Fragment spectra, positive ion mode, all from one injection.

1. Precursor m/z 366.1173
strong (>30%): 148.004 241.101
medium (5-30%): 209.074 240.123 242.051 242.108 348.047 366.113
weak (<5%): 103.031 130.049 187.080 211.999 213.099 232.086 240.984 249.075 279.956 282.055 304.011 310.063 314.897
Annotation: Ion formula probably C15H21NNaO8+. Another ion of the same compound would help confirm this. Some main peaks are unassigned, so the spectrum may be mixed. Retention time: 29 s.

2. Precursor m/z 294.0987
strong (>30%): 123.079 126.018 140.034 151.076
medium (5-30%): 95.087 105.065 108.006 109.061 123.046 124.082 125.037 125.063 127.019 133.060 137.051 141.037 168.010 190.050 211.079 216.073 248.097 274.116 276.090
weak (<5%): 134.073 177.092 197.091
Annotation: By mass alone: 126.018 C5H4NO3+, 95.087 C7H11+. Formula: undetermined. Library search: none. Retention time: 101 s.

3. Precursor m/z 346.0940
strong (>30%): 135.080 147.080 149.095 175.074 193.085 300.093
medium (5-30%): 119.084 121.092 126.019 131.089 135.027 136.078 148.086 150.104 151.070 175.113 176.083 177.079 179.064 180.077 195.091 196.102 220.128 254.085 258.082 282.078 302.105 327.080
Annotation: Precursor loses CH2O2 + H2O to 282.078. By mass alone: 126.019 C5H4NO3+. Formula: undetermined. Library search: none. Retention time: 124 s.

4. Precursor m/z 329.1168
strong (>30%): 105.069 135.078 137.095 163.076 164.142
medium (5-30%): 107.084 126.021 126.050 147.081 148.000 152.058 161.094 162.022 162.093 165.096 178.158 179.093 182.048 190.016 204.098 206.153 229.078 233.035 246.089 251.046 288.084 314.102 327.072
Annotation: Formula: undetermined. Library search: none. Retention time: 159 s.

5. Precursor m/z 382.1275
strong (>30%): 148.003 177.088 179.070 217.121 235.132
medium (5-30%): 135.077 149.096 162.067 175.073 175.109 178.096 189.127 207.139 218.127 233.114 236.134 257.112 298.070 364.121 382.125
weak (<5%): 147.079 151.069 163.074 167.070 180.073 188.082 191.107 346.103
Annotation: Ion formula probably C16H25NNaO6S+. Another ion of the same compound would help confirm this. Estimated probability 0.67. Retention time: 183 s.
Annotated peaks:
- m/z 135.077 C7H12NaO+
- m/z 149.096 C10H13O+
- m/z 167.070 C9H11O3+
- m/z 175.073 C9H12NaO2+
- m/z 175.109 C10H16NaO+
- m/z 177.088 C9H14NaO2+
- m/z 179.070 C10H11O3+
- m/z 189.127 C13H17O+
- m/z 191.107 C12H15O2+
- m/z 207.139 C13H19O2+
- m/z 233.114 C12H18NaO3+
- m/z 257.112 C14H18NaO3+
- m/z 298.070 C11H17NNaO5S+ (C5H8O lost)
- m/z 364.121 C16H23NNaO5S+ (H2O lost)
- m/z 382.125 C16H25NNaO6S+ precursor

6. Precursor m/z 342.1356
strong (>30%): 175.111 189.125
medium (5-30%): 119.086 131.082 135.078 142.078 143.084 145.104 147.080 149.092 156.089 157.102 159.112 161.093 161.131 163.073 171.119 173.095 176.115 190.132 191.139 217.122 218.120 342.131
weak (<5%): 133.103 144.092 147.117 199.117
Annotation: Ion formula probably C16H24NO5S+. Another ion of the same compound would help confirm this. Estimated probability 0.58. Retention time: 183 s.
Annotated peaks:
- m/z 119.086 C9H11+
- m/z 143.084 C11H11+
- m/z 145.104 C8H17S+
- m/z 147.080 C10H11O+
- m/z 147.117 C11H15+
- m/z 157.102 C12H13+
- m/z 161.131 C12H17+
- m/z 171.119 C10H19S+
- m/z 173.095 C12H13O+
- m/z 175.111 C12H15O+
- m/z 217.122 C14H17O2+
- m/z 218.120 C10H20NO2S+

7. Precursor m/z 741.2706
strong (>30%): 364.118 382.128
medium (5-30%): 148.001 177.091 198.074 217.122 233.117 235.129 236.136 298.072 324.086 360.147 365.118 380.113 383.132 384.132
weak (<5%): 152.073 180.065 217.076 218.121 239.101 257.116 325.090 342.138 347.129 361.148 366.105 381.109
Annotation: Ranked ion formulas (unconfirmed): C33H45N2O17+ 0.13. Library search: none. Retention time: 184 s.

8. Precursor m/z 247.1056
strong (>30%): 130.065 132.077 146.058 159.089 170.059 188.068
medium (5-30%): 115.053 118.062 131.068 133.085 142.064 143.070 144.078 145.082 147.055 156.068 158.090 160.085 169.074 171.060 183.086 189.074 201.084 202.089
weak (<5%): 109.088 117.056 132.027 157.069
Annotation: Precursor loses C5H7NO3 to 118.062. By mass alone: 130.065 C9H8N+. Possible markers: 130.065 (indole methylene). Formula: undetermined. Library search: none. Retention time: 188 s.

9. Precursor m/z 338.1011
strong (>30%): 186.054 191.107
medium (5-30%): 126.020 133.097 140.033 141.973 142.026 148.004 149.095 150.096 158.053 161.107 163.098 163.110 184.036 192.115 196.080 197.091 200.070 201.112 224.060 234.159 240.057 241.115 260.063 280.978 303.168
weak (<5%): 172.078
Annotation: Ion formula probably C14H21NNaO5S+. Another ion of the same compound would help confirm this. Estimated probability 0.75. Retention time: 193 s.
Annotated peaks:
- m/z 142.026 C7H5NNaO+
- m/z 148.004 C2H7NNaO3S+
- m/z 149.095 C10H13O+
- m/z 172.078 C8H14NOS+
- m/z 191.107 C12H15O2+
- m/z 196.080 C10H14NOS+
- m/z 201.112 C10H17O4+
- m/z 224.060 C7H14NO5S+

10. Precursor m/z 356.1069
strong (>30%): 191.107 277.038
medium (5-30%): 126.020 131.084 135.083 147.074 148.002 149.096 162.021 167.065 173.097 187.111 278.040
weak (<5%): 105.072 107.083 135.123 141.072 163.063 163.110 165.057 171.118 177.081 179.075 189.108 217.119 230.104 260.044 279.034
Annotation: Ranked ion formulas (unconfirmed): C15H19FN3O4S+ 0.46. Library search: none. Retention time: 202 s.

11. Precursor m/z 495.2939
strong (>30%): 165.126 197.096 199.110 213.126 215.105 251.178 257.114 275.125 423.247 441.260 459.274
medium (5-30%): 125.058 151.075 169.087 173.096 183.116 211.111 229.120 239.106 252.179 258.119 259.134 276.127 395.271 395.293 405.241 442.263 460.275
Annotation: Ion formula probably C27H43O8+. Estimated probability 0.62. Retention time: 217 s.
Chance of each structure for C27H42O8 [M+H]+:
- 14% CC(C)(O)CCC(=O)C(C)(O)C1CCC2(O)C3=CC(=O)C4CC(O)C(O)CC4(C)C3C(O)CC12C
- 7% CC(C)(O)CCC(O)C(C)(O)C1CCC2(O)C3=CC(=O)C4(O)CC(O)C(O)CC4(C)C3=CCC12C
- 79% none of these
Annotated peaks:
- m/z 151.075 C9H11O2+
- m/z 165.126 C11H17O+
- m/z 169.087 C9H13O3+
- m/z 173.096 C12H13O+
- m/z 183.116 C14H15+
- m/z 197.096 C14H13O+
- m/z 199.110 C14H15O+
- m/z 211.111 C15H15O+
- m/z 213.126 C15H17O+
- m/z 215.105 C14H15O2+
- m/z 229.120 C15H17O2+
- m/z 239.106 C16H15O2+
- m/z 251.178 C19H23+
- m/z 257.114 C16H17O3+
- m/z 259.134 C16H19O3+
- m/z 275.125 C16H19O4+
- m/z 405.241 C27H33O3+ (H10O5 lost)
- m/z 441.260 C27H37O5+ (3 H2O lost)
- m/z 459.274 C27H39O6+ (2 H2O lost)

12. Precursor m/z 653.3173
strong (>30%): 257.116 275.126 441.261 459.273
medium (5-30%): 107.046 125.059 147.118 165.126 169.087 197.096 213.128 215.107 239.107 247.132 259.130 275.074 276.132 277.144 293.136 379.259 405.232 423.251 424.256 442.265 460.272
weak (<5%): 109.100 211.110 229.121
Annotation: Ion formula probably C33H49O13+. Another ion of the same compound would help confirm this. Estimated probability 0.69. Retention time: 218 s.
Annotated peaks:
- m/z 109.100 C8H13+
- m/z 125.059 C7H9O2+
- m/z 147.118 C11H15+
- m/z 165.126 C11H17O+
- m/z 169.087 C9H13O3+
- m/z 197.096 C14H13O+
- m/z 211.110 C15H15O+
- m/z 213.128 C15H17O+
- m/z 215.107 C14H15O2+
- m/z 229.121 C15H17O2+
- m/z 239.107 C16H15O2+
- m/z 247.132 C15H19O3+
- m/z 257.116 C16H17O3+
- m/z 259.130 C16H19O3+
- m/z 275.074 C11H15O8+
- m/z 275.126 C16H19O4+
- m/z 277.144 C16H21O4+
- m/z 293.136 C16H21O5+
- m/z 379.259 C26H35O2+
- m/z 423.251 C27H35O4+
- m/z 441.261 C27H37O5+
- m/z 459.273 C27H39O6+

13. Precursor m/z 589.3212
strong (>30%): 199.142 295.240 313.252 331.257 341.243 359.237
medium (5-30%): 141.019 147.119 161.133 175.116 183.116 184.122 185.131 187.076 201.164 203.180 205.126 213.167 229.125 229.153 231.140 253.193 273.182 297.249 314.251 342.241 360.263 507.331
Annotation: Ion formula probably C29H50NO9S+. The selected precursor is its M+1 isotope peak. Estimated probability 0.79. Retention time: 219 s.

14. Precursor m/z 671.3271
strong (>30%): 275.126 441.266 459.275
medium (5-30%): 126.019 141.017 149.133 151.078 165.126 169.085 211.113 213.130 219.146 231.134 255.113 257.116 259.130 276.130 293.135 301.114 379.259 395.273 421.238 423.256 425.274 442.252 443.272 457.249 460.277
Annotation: Ion formula probably C33H51O14+. Estimated probability 0.73. Retention time: 220 s.
Annotated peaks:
- m/z 141.017 C6H5O4+
- m/z 149.133 C11H17+
- m/z 165.126 C11H17O+
- m/z 169.085 C9H13O3+
- m/z 211.113 C15H15O+
- m/z 257.116 C16H17O3+
- m/z 259.130 C16H19O3+
- m/z 275.126 C16H19O4+
- m/z 293.135 C16H21O5+
- m/z 301.114 C10H21O10+
- m/z 379.259 C26H35O2+
- m/z 395.273 C30H35+
- m/z 423.256 C20H39O9+
- m/z 425.274 C20H41O9+
- m/z 459.275 C27H39O6+

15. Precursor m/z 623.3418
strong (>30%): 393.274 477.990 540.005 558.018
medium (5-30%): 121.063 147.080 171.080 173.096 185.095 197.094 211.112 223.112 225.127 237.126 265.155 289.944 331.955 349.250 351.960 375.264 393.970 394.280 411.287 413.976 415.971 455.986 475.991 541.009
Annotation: Ion formula probably C33H51O11+. Retention time: 238 s.

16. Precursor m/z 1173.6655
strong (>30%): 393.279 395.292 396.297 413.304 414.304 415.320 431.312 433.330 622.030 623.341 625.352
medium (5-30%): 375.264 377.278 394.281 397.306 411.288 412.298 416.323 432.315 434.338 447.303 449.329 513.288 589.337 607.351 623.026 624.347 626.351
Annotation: Ion formula probably C58H101N4O16S2+. Another ion of the same compound would help confirm this. Estimated probability 0.81. Retention time: 246 s.
Annotated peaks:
- m/z 414.304 C23H44NO3S+

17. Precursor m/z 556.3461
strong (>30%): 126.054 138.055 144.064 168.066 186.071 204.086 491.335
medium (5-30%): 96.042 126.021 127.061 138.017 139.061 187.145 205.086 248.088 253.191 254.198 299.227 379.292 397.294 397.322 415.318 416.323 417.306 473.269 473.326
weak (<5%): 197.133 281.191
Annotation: Ion formula probably C29H50NO9+. Estimated probability 0.80. Retention time: 253 s.
Annotated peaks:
- m/z 126.054 C6H8NO2+
- m/z 138.017 C6H4NO3+
- m/z 138.055 C7H8NO2+
- m/z 139.061 C4H11O5+
- m/z 144.064 C6H10NO3+
- m/z 168.066 C8H10NO3+
- m/z 197.133 C15H17+
- m/z 204.086 C8H14NO5+
- m/z 205.086 C12H13O3+
- m/z 281.191 C20H25O+
- m/z 397.294 C23H41O5+
- m/z 415.318 C27H43O3+

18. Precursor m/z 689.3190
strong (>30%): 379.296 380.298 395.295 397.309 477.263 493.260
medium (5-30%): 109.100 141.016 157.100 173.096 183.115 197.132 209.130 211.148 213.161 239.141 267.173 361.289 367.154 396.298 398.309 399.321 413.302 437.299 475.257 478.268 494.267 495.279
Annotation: Ion formula probably C33H53O13S+. Estimated probability 0.55. Retention time: 265 s.
Annotated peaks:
- m/z 109.100 C8H13+
- m/z 157.100 C12H13+
- m/z 173.096 C12H13O+
- m/z 183.115 C14H15+
- m/z 197.132 C15H17+
- m/z 211.148 C16H19+
- m/z 239.141 C17H19O+
- m/z 267.173 C19H23O+
- m/z 379.296 C27H39O+
- m/z 413.302 C27H41O3+

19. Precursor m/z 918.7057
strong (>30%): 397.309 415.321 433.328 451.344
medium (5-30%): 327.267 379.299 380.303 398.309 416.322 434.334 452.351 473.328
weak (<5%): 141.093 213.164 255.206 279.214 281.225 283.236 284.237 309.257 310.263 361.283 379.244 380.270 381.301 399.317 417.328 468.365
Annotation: Ion formula probably C54H96NO10+. Another ion of the same compound would help confirm this. Estimated probability 0.66. Retention time: 301 s.
Annotated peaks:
- m/z 309.257 C23H33+
- m/z 327.267 C23H35O+
- m/z 379.299 C27H39O+
- m/z 380.303 C19H42NO6+
- m/z 397.309 C27H41O2+
- m/z 415.321 C27H43O3+
- m/z 433.328 C27H45O4+
- m/z 452.351 C30H46NO2+

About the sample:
Source given for the study: animalia
Mass spectrometer: maXis
Preparation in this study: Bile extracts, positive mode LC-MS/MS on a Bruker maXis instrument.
Material: bile
Method: positive mode LC-MS/MS, maXis
Study: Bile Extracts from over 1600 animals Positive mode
Keywords: Bile Acids, Animals, Bile Salts
